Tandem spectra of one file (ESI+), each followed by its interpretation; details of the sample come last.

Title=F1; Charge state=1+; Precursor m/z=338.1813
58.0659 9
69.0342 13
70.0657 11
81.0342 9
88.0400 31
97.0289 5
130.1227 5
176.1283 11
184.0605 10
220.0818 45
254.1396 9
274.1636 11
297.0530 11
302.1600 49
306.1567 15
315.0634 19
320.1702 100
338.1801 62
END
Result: No confident match or formula. Retention time: 1.6 min.

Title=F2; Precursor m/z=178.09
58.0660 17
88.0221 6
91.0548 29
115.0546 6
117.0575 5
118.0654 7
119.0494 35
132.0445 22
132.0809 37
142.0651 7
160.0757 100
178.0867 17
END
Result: Likely calcium adduct ion: CaC9H16N+. Retention time: 1.6 min.

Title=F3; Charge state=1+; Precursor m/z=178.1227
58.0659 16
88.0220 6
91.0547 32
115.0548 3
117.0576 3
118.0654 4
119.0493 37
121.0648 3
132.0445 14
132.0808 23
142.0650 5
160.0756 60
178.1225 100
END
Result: No confident match or formula. Retention time: 1.7 min.

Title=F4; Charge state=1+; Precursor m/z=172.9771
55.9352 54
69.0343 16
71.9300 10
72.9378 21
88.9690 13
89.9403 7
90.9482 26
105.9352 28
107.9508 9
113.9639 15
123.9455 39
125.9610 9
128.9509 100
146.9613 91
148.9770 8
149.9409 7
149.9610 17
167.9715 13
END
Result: Likely inorganic or metal-containing ion. Retention time: 1.7 min.

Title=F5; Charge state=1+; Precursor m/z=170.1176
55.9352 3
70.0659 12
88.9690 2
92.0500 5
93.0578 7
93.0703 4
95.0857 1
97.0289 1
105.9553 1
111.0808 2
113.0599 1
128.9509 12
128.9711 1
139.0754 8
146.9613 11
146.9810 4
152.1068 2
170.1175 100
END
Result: Unassigned. Retention time: 1.7 min.

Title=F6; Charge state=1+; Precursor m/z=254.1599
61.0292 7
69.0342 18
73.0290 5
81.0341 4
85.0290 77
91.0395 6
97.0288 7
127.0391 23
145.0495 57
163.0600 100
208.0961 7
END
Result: Unknown. Retention time: 1.7 min.

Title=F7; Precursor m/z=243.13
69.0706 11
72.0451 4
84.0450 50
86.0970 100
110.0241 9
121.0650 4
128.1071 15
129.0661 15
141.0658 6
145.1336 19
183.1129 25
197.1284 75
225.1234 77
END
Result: No confident match or formula. Retention time: 1.7 min.

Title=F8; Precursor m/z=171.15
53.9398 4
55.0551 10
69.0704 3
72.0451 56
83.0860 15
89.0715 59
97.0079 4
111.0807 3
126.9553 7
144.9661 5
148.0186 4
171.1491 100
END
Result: Not annotated. Retention time: 1.8 min.

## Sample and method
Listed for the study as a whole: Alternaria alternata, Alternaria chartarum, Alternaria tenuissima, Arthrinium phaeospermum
Acquired on: Q Exactive Plus
Preparation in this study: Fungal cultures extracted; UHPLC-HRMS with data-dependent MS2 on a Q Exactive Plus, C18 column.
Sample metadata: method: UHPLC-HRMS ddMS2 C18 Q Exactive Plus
Project: environmental fungi dataset 01
